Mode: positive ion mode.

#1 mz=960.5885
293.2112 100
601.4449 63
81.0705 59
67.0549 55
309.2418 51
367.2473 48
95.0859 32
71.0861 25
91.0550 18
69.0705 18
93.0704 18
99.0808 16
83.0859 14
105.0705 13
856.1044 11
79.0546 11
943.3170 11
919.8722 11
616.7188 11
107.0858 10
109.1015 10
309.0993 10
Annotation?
By mass alone: 109.1015 C8H13+, 107.0858 C8H11+, 105.0705 C8H9+, 99.0808 C6H11O+, 95.0859 C7H11+, 93.0704 C7H9+, 83.0859 C6H11+, 81.0705 C6H9+, 79.0546 C6H7+, 71.0861 C5H11+, 69.0705 C5H9+. Collision energy 27.5.

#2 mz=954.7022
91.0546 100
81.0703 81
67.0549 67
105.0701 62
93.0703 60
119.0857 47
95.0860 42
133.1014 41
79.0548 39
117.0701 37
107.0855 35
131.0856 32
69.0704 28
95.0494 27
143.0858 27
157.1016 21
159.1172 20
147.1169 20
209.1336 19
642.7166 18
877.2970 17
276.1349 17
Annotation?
By mass alone: 159.1172 C12H15+, 157.1016 C12H13+, 147.1169 C11H15+, 143.0858 C11H11+, 133.1014 C10H13+, 131.0856 C10H11+, 119.0857 C9H11+, 117.0701 C9H9+, 107.0855 C8H11+, 105.0701 C8H9+, 95.0860 C7H11+, 95.0494 C6H7O+, 93.0703 C7H9+, 91.0546 C7H7+, 81.0703 C6H9+, 79.0548 C6H7+, 69.0704 C5H9+. Possible markers: 91.0546 (benzyl or tropylium). Collision energy 27.5.

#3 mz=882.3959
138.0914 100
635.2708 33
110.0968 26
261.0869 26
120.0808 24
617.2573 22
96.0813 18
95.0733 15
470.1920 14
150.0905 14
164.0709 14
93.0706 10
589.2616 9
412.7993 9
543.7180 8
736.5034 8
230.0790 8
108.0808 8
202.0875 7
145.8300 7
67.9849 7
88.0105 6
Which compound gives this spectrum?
By mass alone: 138.0914 C8H12NO+, 120.0808 C8H10N+, 110.0968 C7H12N+, 108.0808 C7H10N+, 96.0813 C6H10N+. Possible markers: 120.0808 (phenylalanine immonium). Collision energy 27.5.

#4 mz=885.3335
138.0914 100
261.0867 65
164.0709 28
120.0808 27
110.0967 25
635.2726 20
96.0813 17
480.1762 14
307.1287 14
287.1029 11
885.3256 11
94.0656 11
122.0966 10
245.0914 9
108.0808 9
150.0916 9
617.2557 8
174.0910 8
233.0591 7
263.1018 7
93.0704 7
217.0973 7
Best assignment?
By mass alone: 150.0916 C9H12NO+, 138.0914 C8H12NO+, 122.0966 C8H12N+, 120.0808 C8H10N+, 110.0967 C7H12N+, 108.0808 C7H10N+, 96.0813 C6H10N+, 94.0656 C6H8N+, 93.0704 C7H9+. Possible markers: 120.0808 (phenylalanine immonium). Collision energy 27.5.

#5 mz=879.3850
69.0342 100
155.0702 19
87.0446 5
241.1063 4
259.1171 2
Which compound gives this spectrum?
Likely CC(O)CC(=O)OC(C)CC(=O)OC(C)CC(=O)OC(C)CC(=O)OC(C)CC(=O)OC(C)CC(=O)OC(C)CC(=O)OC(C)CC(=O)OC(C)CC(=O)OC(C)CC(=O)O (C40H62O21, [M+H]+). Estimated probability 0.70. Collision energy 27.5.
Possible structures for C40H62O21 [M+H]+ (probability): 0.70 CC(O)CC(=O)OC(C)CC(=O)OC(C)CC(=O)OC(C)CC(=O)OC(C)CC(=O)OC(C)CC(=O)OC(C)CC(=O)OC(C)CC(=O)OC(C)CC(=O)OC(C)CC(=O)O | 0.30 not listed
Fragment ions: 69.0342 C4H5O+ | 87.0446 C4H7O2+ | 155.0702 C8H11O3+

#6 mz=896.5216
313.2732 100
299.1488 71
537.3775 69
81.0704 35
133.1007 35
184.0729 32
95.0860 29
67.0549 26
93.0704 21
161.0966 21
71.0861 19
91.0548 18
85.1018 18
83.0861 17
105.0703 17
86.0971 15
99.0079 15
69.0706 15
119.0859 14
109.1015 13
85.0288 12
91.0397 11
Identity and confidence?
By mass alone: 119.0859 C9H11+, 109.1015 C8H13+, 105.0703 C8H9+, 99.0079 C4H3O3+, 95.0860 C7H11+, 93.0704 C7H9+, 91.0548 C7H7+, 91.0397 C3H7O3+, 86.0971 C5H12N+, 85.1018 C6H13+, 85.0288 C4H5O2+, 83.0861 C6H11+, 81.0704 C6H9+, 71.0861 C5H11+. Possible markers: 91.0548 (benzyl or tropylium). Collision energy 27.5.

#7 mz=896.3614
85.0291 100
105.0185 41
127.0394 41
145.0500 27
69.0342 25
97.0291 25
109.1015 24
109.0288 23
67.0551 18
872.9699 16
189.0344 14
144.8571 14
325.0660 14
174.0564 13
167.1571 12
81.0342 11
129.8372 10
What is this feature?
Tentative composition C35H62NO25+. Estimated probability 0.82. Collision energy 27.5.
Fragment ions: 67.0551 C5H7+ | 69.0342 C4H5O+ | 81.0342 C5H5O+ | 85.0291 C4H5O2+ | 97.0291 C5H5O2+ | 105.0185 C3H5O4+ | 109.0288 C6H5O2+ | 109.1015 C8H13+ | 127.0394 C6H7O3+ | 145.0500 C6H9O4+

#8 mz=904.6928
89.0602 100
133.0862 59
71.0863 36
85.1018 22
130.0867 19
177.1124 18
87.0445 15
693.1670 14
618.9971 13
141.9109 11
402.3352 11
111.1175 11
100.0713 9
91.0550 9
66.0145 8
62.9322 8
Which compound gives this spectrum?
Ion C46H98NO15+, likely [M+NH4]+ of C46H94O15; structure open. Likely class: Organooxygen compounds. Estimated probability 0.89. Collision energy 27.5.
Possible structures for C46H94O15 [M+NH4]+ (probability): 0.49 CCCCCCCCCCCCCCCCCCOCCOCCOCCOCCOCCOCCOCCOCCOCCOCCOCCOCCOCCOCCO | 0.51 not listed
Fragment ions: 71.0863 C5H11+ | 85.1018 C6H13+ | 87.0445 C4H7O2+ | 89.0602 C4H9O2+ | 91.0550 C7H7+ | 111.1175 C8H15+ | 133.0862 C6H13O3+ | 177.1124 C8H17O4+

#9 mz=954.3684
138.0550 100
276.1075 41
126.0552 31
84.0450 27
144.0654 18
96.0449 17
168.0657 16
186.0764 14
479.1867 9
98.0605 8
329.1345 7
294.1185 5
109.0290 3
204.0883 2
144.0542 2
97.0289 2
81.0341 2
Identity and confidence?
By mass alone: 168.0657 C8H10NO3+, 144.0654 C6H10NO3+, 138.0550 C7H8NO2+, 126.0552 C6H8NO2+, 98.0605 C5H8NO+, 96.0449 C5H6NO+, 84.0450 C4H6NO+. Possible markers: 84.0450 (glutamate or glutamine fragment). Collision energy 27.5.

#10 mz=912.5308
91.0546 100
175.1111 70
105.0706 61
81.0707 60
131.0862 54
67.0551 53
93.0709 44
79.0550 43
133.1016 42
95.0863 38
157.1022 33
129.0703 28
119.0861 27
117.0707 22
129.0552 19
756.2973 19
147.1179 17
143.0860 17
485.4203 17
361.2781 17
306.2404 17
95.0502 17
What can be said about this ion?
Tentative composition C47H78NO16+. Estimated probability 0.81. Collision energy 27.5.
Fragment ions: 67.0551 C5H7+ | 79.0550 C6H7+ | 81.0707 C6H9+ | 91.0546 C7H7+ | 93.0709 C7H9+ | 95.0502 C6H7O+ | 95.0863 C7H11+ | 105.0706 C8H9+ | 117.0707 C9H9+ | 119.0861 C9H11+ | 129.0552 C6H9O3+ | 129.0703 C10H9+ | 131.0862 C10H11+ | 133.1016 C10H13+ | 143.0860 C11H11+ | 147.1179 C11H15+ | 157.1022 C12H13+ | 175.1111 C12H15O+ | 361.2781 C26H35N+• | 485.4203 C29H57O5+

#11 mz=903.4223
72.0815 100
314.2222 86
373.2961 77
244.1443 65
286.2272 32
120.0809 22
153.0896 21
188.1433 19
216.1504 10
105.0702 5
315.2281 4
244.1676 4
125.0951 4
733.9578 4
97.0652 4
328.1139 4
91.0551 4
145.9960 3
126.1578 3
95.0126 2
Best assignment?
By mass alone: 120.0809 C8H10N+, 105.0702 C8H9+. Possible markers: 120.0809 (phenylalanine immonium). Collision energy 27.5.

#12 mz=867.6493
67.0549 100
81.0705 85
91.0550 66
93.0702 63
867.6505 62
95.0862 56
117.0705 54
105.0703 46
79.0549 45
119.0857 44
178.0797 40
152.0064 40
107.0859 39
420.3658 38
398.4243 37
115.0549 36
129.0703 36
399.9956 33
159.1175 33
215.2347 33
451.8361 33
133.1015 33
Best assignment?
Tentative composition C57H87O6+. Estimated probability 0.51. Collision energy 27.5.
Fragment ions: 67.0549 C5H7+ | 79.0549 C6H7+ | 81.0705 C6H9+ | 91.0550 C7H7+ | 93.0702 C7H9+ | 95.0862 C7H11+ | 105.0703 C8H9+ | 107.0859 C8H11+ | 115.0549 C9H7+ | 117.0705 C9H9+ | 119.0857 C9H11+ | 129.0703 C10H9+ | 133.1015 C10H13+ | 159.1175 C12H15+ | 867.6505 precursor

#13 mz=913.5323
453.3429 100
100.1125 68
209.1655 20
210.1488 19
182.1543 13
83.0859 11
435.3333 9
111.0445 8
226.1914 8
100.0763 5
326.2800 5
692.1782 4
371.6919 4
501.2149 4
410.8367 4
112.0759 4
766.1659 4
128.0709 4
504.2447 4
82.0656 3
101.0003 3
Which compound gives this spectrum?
By mass alone: 111.0445 C6H7O2+, 100.1125 C6H14N+, 83.0859 C6H11+. Collision energy 27.5.

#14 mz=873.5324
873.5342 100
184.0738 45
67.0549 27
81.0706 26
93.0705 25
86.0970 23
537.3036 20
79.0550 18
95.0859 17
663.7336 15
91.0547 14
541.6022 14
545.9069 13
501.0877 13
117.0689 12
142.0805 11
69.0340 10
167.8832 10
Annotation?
By mass alone: 95.0859 C7H11+, 93.0705 C7H9+, 91.0547 C7H7+, 86.0970 C5H12N+, 69.0340 C4H5O+, 67.0549 C5H7+. Possible markers: 91.0547 (benzyl or tropylium). Collision energy 27.5.

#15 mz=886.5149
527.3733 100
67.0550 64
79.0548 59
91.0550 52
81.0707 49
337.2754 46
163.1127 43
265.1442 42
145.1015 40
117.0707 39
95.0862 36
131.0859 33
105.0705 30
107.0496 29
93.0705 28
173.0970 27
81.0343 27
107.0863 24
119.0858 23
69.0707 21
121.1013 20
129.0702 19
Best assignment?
Tentative composition C45H76NO16+. Estimated probability 0.59. Collision energy 27.5.
Fragment ions: 67.0550 C5H7+ | 69.0707 C5H9+ | 79.0548 C6H7+ | 81.0343 C5H5O+ | 81.0707 C6H9+ | 91.0550 C7H7+ | 93.0705 C7H9+ | 95.0862 C7H11+ | 105.0705 C8H9+ | 107.0496 C7H7O+ | 107.0863 C8H11+ | 117.0707 C9H9+ | 119.0858 C9H11+ | 121.1013 C9H13+ | 129.0702 C10H9+ | 131.0859 C10H11+ | 145.1015 C11H13+ | 163.1127 C11H15O+ | 173.0970 C12H13O+ | 265.1442 C15H21O4+ | 337.2754 C21H37O3+ | 527.3733 C33H51O5+

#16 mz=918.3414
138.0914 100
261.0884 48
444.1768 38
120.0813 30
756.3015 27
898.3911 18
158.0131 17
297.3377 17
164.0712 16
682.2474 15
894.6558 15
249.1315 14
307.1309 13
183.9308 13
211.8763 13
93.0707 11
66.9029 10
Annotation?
By mass alone: 138.0914 C8H12NO+, 120.0813 C8H10N+. Possible markers: 120.0813 (phenylalanine immonium). Collision energy 27.5.

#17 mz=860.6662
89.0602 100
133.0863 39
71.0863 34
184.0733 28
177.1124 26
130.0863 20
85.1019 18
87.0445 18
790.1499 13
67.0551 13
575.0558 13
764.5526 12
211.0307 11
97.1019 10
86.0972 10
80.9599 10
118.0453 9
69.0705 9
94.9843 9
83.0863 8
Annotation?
Tentatively CCCCCCCCCCCCCCCCCCOCCOCCOCCOCCOCCOCCOCCOCCOCCOCCOCCOCCOCCO or a related isomer (C44H90O14, [M+NH4]+). Estimated probability 0.57. Collision energy 27.5.
Possible structures for C44H90O14 [M+NH4]+ (probability): 0.57 CCCCCCCCCCCCCCCCCCOCCOCCOCCOCCOCCOCCOCCOCCOCCOCCOCCOCCOCCO | 0.43 not listed
Fragment ions: 67.0551 C5H7+ | 69.0705 C5H9+ | 71.0863 C5H11+ | 83.0863 C6H11+ | 85.1019 C6H13+ | 87.0445 C4H7O2+ | 89.0602 C4H9O2+ | 97.1019 C7H13+ | 133.0863 C6H13O3+ | 177.1124 C8H17O4+ | 184.0733 C9H12O4+•

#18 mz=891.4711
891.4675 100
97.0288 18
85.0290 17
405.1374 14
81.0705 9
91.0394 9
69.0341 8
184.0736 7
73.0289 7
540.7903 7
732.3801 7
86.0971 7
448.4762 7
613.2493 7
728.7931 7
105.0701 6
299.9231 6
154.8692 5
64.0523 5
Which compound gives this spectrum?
By mass alone: 105.0701 C8H9+, 97.0288 C5H5O2+, 91.0394 C3H7O3+, 86.0971 C5H12N+, 85.0290 C4H5O2+, 81.0705 C6H9+, 73.0289 C3H5O2+, 69.0341 C4H5O+. Collision energy 27.5.

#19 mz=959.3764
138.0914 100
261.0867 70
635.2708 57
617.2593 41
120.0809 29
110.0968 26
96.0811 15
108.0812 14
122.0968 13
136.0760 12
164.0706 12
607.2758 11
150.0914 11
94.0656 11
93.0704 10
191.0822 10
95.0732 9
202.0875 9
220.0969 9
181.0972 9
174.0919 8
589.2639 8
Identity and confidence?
Neutral losses: C12H20O10 to 635.2708. By mass alone: 150.0914 C9H12NO+, 138.0914 C8H12NO+, 136.0760 C8H10NO+, 122.0968 C8H12N+, 120.0809 C8H10N+, 110.0968 C7H12N+, 108.0812 C7H10N+, 96.0811 C6H10N+, 94.0656 C6H8N+, 93.0704 C7H9+. Possible markers: 120.0809 (phenylalanine immonium). Collision energy 27.5.

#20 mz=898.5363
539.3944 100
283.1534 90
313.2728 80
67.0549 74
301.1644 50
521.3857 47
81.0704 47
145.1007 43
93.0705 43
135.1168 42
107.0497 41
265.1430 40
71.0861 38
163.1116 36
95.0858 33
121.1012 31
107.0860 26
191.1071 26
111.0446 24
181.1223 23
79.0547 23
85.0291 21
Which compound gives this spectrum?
Tentative composition C43H80NO18+. Collision energy 27.5.
Fragment ions: 67.0549 C5H7+ | 71.0861 C5H11+ | 79.0547 C6H7+ | 81.0704 C6H9+ | 85.0291 C4H5O2+ | 93.0705 C7H9+ | 95.0858 C7H11+ | 107.0497 C7H7O+ | 107.0860 C8H11+ | 111.0446 C6H7O2+ | 121.1012 C9H13+ | 135.1168 C10H15+ | 145.1007 C11H13+ | 163.1116 C11H15O+ | 181.1223 C11H17O2+ | 191.1071 C12H15O2+ | 265.1430 C15H21O4+ | 301.1644 C15H25O6+ | 521.3857 C31H53O6+ | 539.3944 C31H55O7+

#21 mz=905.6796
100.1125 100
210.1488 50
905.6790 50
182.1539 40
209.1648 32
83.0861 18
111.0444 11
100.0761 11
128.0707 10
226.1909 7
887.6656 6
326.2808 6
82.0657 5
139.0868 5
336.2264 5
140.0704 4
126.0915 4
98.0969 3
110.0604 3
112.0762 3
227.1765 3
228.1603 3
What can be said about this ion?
Ion C48H89N8O8+, likely [M+H]+ of C48H88N8O8; structure open. Estimated probability 0.78. Collision energy 27.5.
Possible structures for C48H88N8O8 [M+H]+ (probability): 0.43 O=C1CCCCC(=O)NCCCCCCNC(=O)CCCCC(=O)NCCCCCCNC(=O)CCCCC(=O)NCCCCCCNC(=O)CCCCC(=O)NCCCCCCN1 | 0.57 not listed
Fragment ions: 82.0657 C5H8N+ | 83.0861 C6H11+ | 100.0761 C5H10NO+ | 100.1125 C6H14N+ | 111.0444 C6H7O2+ | 128.0707 C6H10NO2+ | 139.0868 C7H11N2O+ | 140.0704 C7H10NO2+ | 182.1539 C11H20NO+ | 209.1648 C12H21N2O+ | 210.1488 C12H20NO2+ | 326.2808 C18H36N3O2+ | 905.6790 precursor

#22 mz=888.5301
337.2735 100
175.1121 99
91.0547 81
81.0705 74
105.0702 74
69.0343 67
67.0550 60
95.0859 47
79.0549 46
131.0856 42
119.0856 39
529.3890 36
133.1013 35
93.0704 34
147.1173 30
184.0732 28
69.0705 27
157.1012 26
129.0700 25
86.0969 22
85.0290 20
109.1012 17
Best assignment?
By mass alone: 157.1012 C12H13+, 147.1173 C11H15+, 133.1013 C10H13+, 131.0856 C10H11+, 129.0700 C10H9+, 119.0856 C9H11+, 109.1012 C8H13+, 105.0702 C8H9+, 95.0859 C7H11+, 93.0704 C7H9+, 91.0547 C7H7+, 86.0969 C5H12N+, 85.0290 C4H5O2+, 81.0705 C6H9+, 69.0705 C5H9+. Possible markers: 91.0547 (benzyl or tropylium). Collision energy 27.5.

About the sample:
Study organism: Physcomitrium patens
Acquired on: Q Exactive
Title: Reference metabolome of Physcomitrium patens, several tissues, redundant spectra removed
